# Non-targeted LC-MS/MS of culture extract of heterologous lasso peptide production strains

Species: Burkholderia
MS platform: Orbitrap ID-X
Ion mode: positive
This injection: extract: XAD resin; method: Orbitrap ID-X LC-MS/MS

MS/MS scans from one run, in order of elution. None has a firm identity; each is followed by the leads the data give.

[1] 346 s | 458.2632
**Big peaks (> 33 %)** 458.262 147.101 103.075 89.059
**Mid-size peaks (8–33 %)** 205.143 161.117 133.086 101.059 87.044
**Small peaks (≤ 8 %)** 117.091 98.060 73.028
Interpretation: Ion formula probably C23H37N3NaO5+. Another ion of the same compound would help confirm this. (p = 0.69).
Peak assignments: 73.028 = C3H5O2+ | 87.044 = C4H7O2+ | 98.060 = C5H8NO+ | 101.059 = C5H9O2+ | 103.075 = C5H11O2+ | 117.091 = C6H13O2+ | 147.101 = C7H15O3+ | 161.117 = C8H17O3+ | 205.143 = C10H21O4+ | 458.262 = C23H37N3NaO5+ precursor

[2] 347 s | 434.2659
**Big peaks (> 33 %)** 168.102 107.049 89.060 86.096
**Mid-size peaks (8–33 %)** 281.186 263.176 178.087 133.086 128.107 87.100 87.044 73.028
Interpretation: C23H36N3O5+; most likely C23H35N3O5 as [M+H]+. No structure assigned. (p = 0.73).
Peak assignments: 73.028 = C3H5O2+ | 86.096 = C5H12N+ | 87.044 = C4H7O2+ | 107.049 = C7H7O+ | 128.107 = C7H14NO+ | 168.102 = C9H14NO2+ | 178.087 = C10H12NO2+ | 263.176 = C15H23N2O2+ loss of C8H13NO3 | 281.186 = C15H25N2O3+ loss of C8H11NO2

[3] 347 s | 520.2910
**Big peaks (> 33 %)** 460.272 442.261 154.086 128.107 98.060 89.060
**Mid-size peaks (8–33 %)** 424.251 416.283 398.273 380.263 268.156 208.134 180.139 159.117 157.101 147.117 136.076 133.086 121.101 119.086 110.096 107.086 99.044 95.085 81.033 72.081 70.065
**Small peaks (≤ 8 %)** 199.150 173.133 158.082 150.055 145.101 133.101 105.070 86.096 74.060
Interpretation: Ion formula C28H42NO8+; adduct and structure open. (p = 1.00).
Peak assignments: 70.065 = C4H8N+ | 72.081 = C4H10N+ | 74.060 = C3H8NO+ | 81.033 = C5H5O+ | 86.096 = C5H12N+ | 95.085 = C7H11+ | 98.060 = C5H8NO+ | 99.044 = C5H7O2+ | 105.070 = C8H9+ | 107.086 = C8H11+ | 110.096 = C7H12N+ | 119.086 = C9H11+ | 121.101 = C9H13+ | 128.107 = C7H14NO+ | 136.076 = C8H10NO+ | 145.101 = C11H13+ | 147.117 = C11H15+ | 150.055 = C8H8NO2+ | 154.086 = C8H12NO2+ | 157.101 = C12H13+ | 158.082 = C7H12NO3+ | 159.117 = C12H15+ | 173.133 = C13H17+ | 180.139 = C11H18NO+ | 208.134 = C12H18NO2+

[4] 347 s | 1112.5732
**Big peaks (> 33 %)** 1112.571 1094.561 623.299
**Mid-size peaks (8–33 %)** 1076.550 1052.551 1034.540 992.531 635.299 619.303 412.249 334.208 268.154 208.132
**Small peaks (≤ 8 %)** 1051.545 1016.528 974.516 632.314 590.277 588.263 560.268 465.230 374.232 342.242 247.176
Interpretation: Precursor loses H2O to 1094.561, 2 H2O to 1076.550, C2H4O2 to 1052.551.

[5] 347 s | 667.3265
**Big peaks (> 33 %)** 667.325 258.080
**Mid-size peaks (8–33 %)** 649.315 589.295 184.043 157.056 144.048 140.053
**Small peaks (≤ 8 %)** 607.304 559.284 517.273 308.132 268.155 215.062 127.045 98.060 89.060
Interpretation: Precursor loses H2O to 649.315. Low-mass fragments fit 89.060 C4H9O2+. Ranked ion formulas (unconfirmed): C33H51N2O10S+ (100% of fragment height).

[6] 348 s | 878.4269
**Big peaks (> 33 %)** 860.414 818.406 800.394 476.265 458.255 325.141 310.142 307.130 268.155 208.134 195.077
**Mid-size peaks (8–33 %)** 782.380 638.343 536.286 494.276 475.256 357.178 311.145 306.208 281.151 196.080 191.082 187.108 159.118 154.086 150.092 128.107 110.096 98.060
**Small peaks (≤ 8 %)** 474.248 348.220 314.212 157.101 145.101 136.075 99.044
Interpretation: Precursor loses H2O to 860.414, C2H4O2 to 818.406. Low-mass fragments fit 157.101 C12H13+, 154.086 C8H12NO2+, 150.092 C9H12NO+, 145.101 C11H13+, 128.107 C7H14NO+, 110.096 C7H12N+, 99.044 C5H7O2+, 98.060 C5H8NO+.

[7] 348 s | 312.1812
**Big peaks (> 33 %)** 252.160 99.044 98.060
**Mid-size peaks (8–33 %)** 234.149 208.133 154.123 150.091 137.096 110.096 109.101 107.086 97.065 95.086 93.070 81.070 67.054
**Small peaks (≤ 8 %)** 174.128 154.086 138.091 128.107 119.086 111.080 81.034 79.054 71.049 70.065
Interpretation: C16H26NO5+; most likely C16H25NO5 as [M+H]+. No structure assigned. (p = 0.83).
Peak assignments: 67.054 = C5H7+ | 70.065 = C4H8N+ | 71.049 = C4H7O+ | 79.054 = C6H7+ | 81.034 = C5H5O+ | 81.070 = C6H9+ | 93.070 = C7H9+ | 95.086 = C7H11+ | 97.065 = C6H9O+ | 98.060 = C5H8NO+ | 99.044 = C5H7O2+ | 107.086 = C8H11+ | 109.101 = C8H13+ | 110.096 = C7H12N+ | 111.080 = C7H11O+ | 119.086 = C9H11+ loss of C7H15NO5 | 128.107 = C7H14NO+ loss of C9H12O4 | 137.096 = C9H13O+ loss of C7H13NO4 | 138.091 = C8H12NO+ loss of C8H14O4 | 150.091 = C9H12NO+ loss of C7H14O4 | 154.086 = C8H12NO2+ loss of C8H14O3 | 154.123 = C9H16NO+ loss of C7H10O4 | 174.128 = C12H16N+ loss of C4H10O5 | 208.133 = C12H18NO2+ loss of C4H8O3 | 234.149 = C14H20NO2+ loss of C2H6O3 | 252.160 = C14H22NO3+ loss of C2H4O2
Ranked candidates for C16H25NO5 [M+H]+: 0.14 CC(=O)OC(C)C=CC(=O)NC1CC(C)C(CC=O)OC1C (in silico) | 0.86 not listed

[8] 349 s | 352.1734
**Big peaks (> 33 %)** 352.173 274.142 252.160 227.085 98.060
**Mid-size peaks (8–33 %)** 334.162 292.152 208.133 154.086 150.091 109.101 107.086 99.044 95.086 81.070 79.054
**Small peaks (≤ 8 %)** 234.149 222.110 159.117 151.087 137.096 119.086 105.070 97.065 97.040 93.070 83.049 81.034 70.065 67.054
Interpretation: Ion formula probably C16H27NNaO6+. Another ion of the same compound would help confirm this. (p = 0.90).
Peak assignments: 67.054 = C5H7+ | 70.065 = C4H8N+ | 79.054 = C6H7+ | 81.034 = C5H5O+ | 81.070 = C6H9+ | 83.049 = C5H7O+ | 93.070 = C7H9+ | 95.086 = C7H11+ | 97.065 = C6H9O+ | 98.060 = C5H8NO+ | 99.044 = C5H7O2+ | 105.070 = C8H9+ | 107.086 = C8H11+ | 109.101 = C8H13+ | 119.086 = C9H11+ | 137.096 = C9H13O+ | 150.091 = C9H12NO+ | 154.086 = C8H12NO2+ loss of C8H15NaO4 | 159.117 = C12H15+ loss of C4H12NNaO6 | 208.133 = C12H18NO2+ loss of C4H9NaO4 | 222.110 = C10H17NNaO3+ loss of C6H10O3 | 234.149 = C14H20NO2+ loss of C2H7NaO4 | 252.160 = C14H22NO3+ loss of C2H5NaO3 | 274.142 = C14H21NNaO3+ loss of C2H6O3 | 292.152 = C14H23NNaO4+ loss of C2H4O2 | 334.162 = C16H25NNaO5+ loss of H2O | 352.173 = C16H27NNaO6+ precursor

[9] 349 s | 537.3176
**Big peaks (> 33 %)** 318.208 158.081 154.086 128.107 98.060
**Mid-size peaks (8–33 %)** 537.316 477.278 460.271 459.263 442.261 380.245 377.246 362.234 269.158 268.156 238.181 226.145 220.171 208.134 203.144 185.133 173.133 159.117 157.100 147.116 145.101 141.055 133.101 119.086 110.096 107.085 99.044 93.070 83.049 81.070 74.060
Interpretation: Ion formula probably C28H45N2O8+. This scan alone may not settle the call. (p = 0.82).
Peak assignments: 74.060 = C3H8NO+ | 81.070 = C6H9+ | 83.049 = C5H7O+ | 93.070 = C7H9+ | 98.060 = C5H8NO+ | 99.044 = C5H7O2+ | 107.085 = C8H11+ | 110.096 = C7H12N+ | 119.086 = C9H11+ | 128.107 = C7H14NO+ | 141.055 = C7H9O3+ | 145.101 = C11H13+ | 147.116 = C11H15+ | 154.086 = C8H12NO2+ | 158.081 = C7H12NO3+ | 159.117 = C12H15+ | 173.133 = C13H17+ | 185.133 = C14H17+ | 203.144 = C14H19O+ | 208.134 = C12H18NO2+ | 220.171 = C14H22NO+ | 226.145 = C12H20NO3+ | 238.181 = C14H24NO2+ | 268.156 = C14H22NO4+ | 362.234 = C21H32NO4+ loss of C7H13NO4 | 459.263 = C26H37NO6+• | 460.271 = C26H38NO6+ loss of C2H7NO2 | 537.316 = C28H45N2O8+ precursor

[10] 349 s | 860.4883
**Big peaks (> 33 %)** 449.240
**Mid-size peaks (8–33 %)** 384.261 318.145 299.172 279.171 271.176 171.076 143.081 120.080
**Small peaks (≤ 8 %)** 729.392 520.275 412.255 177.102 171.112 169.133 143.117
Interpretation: Low-mass fragments fit 171.076 C7H11N2O3+, 143.081 C6H11N2O2+, 120.080 C8H10N+. Possible markers: 120.080 (phenylalanine immonium).

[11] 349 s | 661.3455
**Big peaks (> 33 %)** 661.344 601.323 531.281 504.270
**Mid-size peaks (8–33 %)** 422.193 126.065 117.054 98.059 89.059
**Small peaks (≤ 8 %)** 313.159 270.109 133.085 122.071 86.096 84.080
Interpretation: Precursor loses C2H4O2 to 601.323. Low-mass fragments fit 117.054 C5H9O3+, 86.096 C5H12N+, 84.080 C5H10N+.

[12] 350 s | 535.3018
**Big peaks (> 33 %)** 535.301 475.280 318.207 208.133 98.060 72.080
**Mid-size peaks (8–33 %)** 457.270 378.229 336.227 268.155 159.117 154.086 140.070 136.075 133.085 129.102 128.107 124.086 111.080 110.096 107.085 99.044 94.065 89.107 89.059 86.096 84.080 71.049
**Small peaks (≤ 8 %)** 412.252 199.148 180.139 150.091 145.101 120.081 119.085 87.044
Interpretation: [M+H]+ of C28H42N2O8; a weak lead is CC(=O)OC(C)C=CC(=O)NC1CC(C)C(CC=C(C)C=CC2OC(CC(N)=O)CC3(CO3)C2O)OC1C or something close to it. (p = 0.51).
Peak assignments: 71.049 = C4H7O+ | 72.080 = C4H10N+ | 84.080 = C5H10N+ | 86.096 = C5H12N+ | 87.044 = C4H7O2+ | 89.107 = C4H13N2+ | 94.065 = C6H8N+ | 98.060 = C5H8NO+ | 99.044 = C5H7O2+ | 107.085 = C8H11+ | 110.096 = C7H12N+ | 111.080 = C7H11O+ | 119.085 = C9H11+ | 120.081 = C8H10N+ | 128.107 = C7H14NO+ | 129.102 = C6H13N2O+ | 136.075 = C8H10NO+ | 140.070 = C7H10NO2+ | 145.101 = C11H13+ | 150.091 = C9H12NO+ | 154.086 = C8H12NO2+ | 159.117 = C12H15+ | 180.139 = C11H18NO+ | 199.148 = C15H19+ | 208.133 = C12H18NO2+ | 268.155 = C14H22NO4+ | 318.207 = C19H28NO3+ | 378.229 = C21H32NO5+ loss of C7H11NO3 | 457.270 = C26H37N2O5+ loss of C2H6O3 | 475.280 = C26H39N2O6+ loss of C2H4O2 | 535.301 = C28H43N2O8+ precursor
Ranked candidates for C28H42N2O8 [M+H]+: 0.16 CC(=O)OC(C)C=CC(=O)NC1CC(C)C(CC=C(C)C=CC2OC(CC(N)=O)CC3(CO3)C2O)OC1C | 0.05 CC(=O)OC(C)C=CC(=O)NC1CC(C)C(CC=C(C)C=CC2CC3(CO3)CC(CC(=O)NO)O2)OC1C | 0.79 not listed

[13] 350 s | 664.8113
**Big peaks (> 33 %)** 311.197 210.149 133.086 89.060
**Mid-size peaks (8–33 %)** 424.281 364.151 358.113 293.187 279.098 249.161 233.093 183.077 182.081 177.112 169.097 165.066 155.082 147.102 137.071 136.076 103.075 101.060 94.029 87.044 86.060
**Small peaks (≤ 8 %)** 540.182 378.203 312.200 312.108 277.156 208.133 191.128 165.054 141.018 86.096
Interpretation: Low-mass fragments fit 169.097 C8H13N2O2+, 155.082 C7H11N2O2+, 147.102 C7H15O3+, 137.071 C7H9N2O+, 136.076 C8H10NO+, 103.075 C5H11O2+, 101.060 C5H9O2+, 94.029 C5H4NO+, 89.060 C4H9O2+, 87.044 C4H7O2+, 86.096 C5H12N+, 86.060 C4H8NO+. Possible markers: 136.076 (tyrosine immonium), 89.060 (polyethylene glycol unit).

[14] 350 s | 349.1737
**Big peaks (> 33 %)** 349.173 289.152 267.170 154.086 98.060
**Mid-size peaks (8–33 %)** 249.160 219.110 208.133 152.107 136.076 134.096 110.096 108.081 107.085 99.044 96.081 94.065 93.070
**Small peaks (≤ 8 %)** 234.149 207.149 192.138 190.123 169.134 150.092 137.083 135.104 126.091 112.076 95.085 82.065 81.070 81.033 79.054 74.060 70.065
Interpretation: Precursor loses C2H4O2 to 289.152. Low-mass fragments fit 154.086 C8H12NO2+, 152.107 C9H14NO+, 150.092 C9H12NO+, 136.076 C8H10NO+, 134.096 C9H12N+, 126.091 C7H12NO+, 112.076 C6H10NO+, 110.096 C7H12N+, 108.081 C7H10N+, 107.085 C8H11+, 99.044 C5H7O2+, 98.060 C5H8NO+, 96.081 C6H10N+, 95.085 C7H11+, 94.065 C6H8N+, 93.070 C7H9+, 82.065 C5H8N+, 81.033 C5H5O+, 74.060 C3H8NO+, 70.065 C4H8N+. Possible markers: 136.076 (tyrosine immonium).

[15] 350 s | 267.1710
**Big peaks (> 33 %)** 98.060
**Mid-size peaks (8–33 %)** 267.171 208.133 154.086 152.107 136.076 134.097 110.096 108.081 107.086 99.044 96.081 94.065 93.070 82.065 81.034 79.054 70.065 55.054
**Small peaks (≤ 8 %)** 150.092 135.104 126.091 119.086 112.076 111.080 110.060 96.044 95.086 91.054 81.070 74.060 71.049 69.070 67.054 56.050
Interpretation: Ranked ion formulas (unconfirmed): C14H23N2O3+ (100% of fragment height). Under C14H23N2O3+: fragment formulas: 208.133 C12H18NO2+, 154.086 C8H12NO2+, 152.107 C9H14NO+, 150.092 C9H12NO+, 136.076 C8H10NO+, 134.097 C9H12N+, 126.091 C7H12NO+, 119.086 C9H11+, 112.076 C6H10NO+, 111.080 C7H11O+, 110.096 C7H12N+, 110.060 C6H8NO+, 108.081 C7H10N+, 107.086 C8H11+, 99.044 C5H7O2+, 98.060 C5H8NO+, 96.081 C6H10N+, 96.044 C5H6NO+, 95.086 C7H11+, 94.065 C6H8N+, 93.070 C7H9+, 91.054 C7H7+, 82.065 C5H8N+, 81.070 C6H9+, 81.034 C5H5O+, 79.054 C6H7+, 74.060 C3H8NO+, 71.049 C4H7O+, 70.065 C4H8N+, 69.070 C5H9+, 67.054 C5H7+, 56.050 C3H6N+, 55.054 C4H7+.

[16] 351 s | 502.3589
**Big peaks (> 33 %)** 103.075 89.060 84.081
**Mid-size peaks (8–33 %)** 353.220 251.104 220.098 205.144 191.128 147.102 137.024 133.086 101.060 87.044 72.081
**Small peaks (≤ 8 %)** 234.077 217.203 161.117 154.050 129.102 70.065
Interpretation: Ion formula C23H52NO10+; adduct and structure open. This scan alone may not settle the call. (p = 0.97).
Peak assignments: 87.044 = C4H7O2+ | 89.060 = C4H9O2+ | 101.060 = C5H9O2+ | 103.075 = C5H11O2+ | 137.024 = C7H5O3+ | 147.102 = C7H15O3+ | 154.050 = C7H8NO3+ | 161.117 = C8H17O3+ | 191.128 = C9H19O4+ | 205.144 = C10H21O4+ | 220.098 = C12H14NO3+
